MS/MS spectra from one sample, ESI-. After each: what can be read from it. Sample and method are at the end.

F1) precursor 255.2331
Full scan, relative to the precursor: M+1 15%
Minor, <20%: 55.008 92.962 148.888 156.990 167.987 205.029 219.845
Major, >20%: 59.014 [C2H3O2-] 255.233 [C16H31O2- (precursor)]
-> Tentatively Palmitic acid, CCCCCCCCCCCCCCCC(=O)O or a related isomer (C16H32O2, [M-H]-). Estimated probability 0.53. RT = 0.4 min Collision energy 35.
Possible structures for C16H32O2 [M-H]- (probability): Palmitic acid, CCCCCCCCCCCCCCCC(=O)O: 0.27 | other: 0.73

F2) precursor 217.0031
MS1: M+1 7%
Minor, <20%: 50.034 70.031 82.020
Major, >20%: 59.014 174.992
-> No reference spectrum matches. No formula scored well. Precursor loses C2H2O to 174.992. RT = 0.5 min Collision energy 35.

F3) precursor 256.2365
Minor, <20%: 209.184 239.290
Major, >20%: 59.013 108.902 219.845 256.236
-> Ion formula C16H31O2-; adduct and structure open. The selected precursor is its M+1 isotope peak. The spectrum may be mixed. RT = 0.5 min Collision energy 35.

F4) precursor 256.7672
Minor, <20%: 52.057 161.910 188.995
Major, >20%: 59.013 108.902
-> Likely inorganic or metal-containing ion. A better scan would help confirm this. Estimated probability 0.78. RT = 0.5 min Collision energy 35.

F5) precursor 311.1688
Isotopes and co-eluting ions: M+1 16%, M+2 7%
Minor, <20%: 65.027 119.947 141.055 [C7H9O3-] 160.886 184.019 [C8H8O3S-•] 191.998
Major, >20%: 183.012 [C8H7O3S-] 311.168 [C17H27O3S- (precursor)]
-> C17H27O3S-; most likely C17H28O3S as [M-H]-. No structure assigned. Likely class: Benzene and substituted derivatives. Estimated probability 0.76. RT = 0.5 min Collision energy 35.
Possible structures for C17H28O3S [M-H]- (probability): 4-undecylbenzenesulfonic acid, CCCCCCCCCCCc1ccc(S(=O)(=O)O)cc1: 0.06 | 4-undecan-3-ylbenzenesulfonic acid, CCCCCCCCC(CC)c1ccc(S(=O)(=O)O)cc1: 0.04 | other: 0.90

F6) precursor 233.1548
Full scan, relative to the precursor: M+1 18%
Minor, <20%: 74.879 96.004 103.945 146.066 154.947 161.061 [C10H9O2-] 203.153
Major, >20%: 59.013 [C2H3O2-] 233.154 [C15H21O2- (precursor)]
-> Best ion formula, uncertain: C15H21O2-. Estimated probability 0.88. RT = 0.5 min Collision energy 35.

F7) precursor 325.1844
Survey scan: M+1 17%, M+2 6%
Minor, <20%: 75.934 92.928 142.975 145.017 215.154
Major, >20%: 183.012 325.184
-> Best ion formula, uncertain: C18H29O3S-. A better scan would help confirm this. RT = 0.5 min Collision energy 35.

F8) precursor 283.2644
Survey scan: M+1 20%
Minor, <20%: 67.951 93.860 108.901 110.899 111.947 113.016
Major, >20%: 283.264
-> Best ion formula, uncertain: C18H35O2-. RT = 0.5 min Collision energy 35.

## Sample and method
Sample origin: Vibrio cholerae
Acquired on: Thermo Fusion Orbitrap
Sample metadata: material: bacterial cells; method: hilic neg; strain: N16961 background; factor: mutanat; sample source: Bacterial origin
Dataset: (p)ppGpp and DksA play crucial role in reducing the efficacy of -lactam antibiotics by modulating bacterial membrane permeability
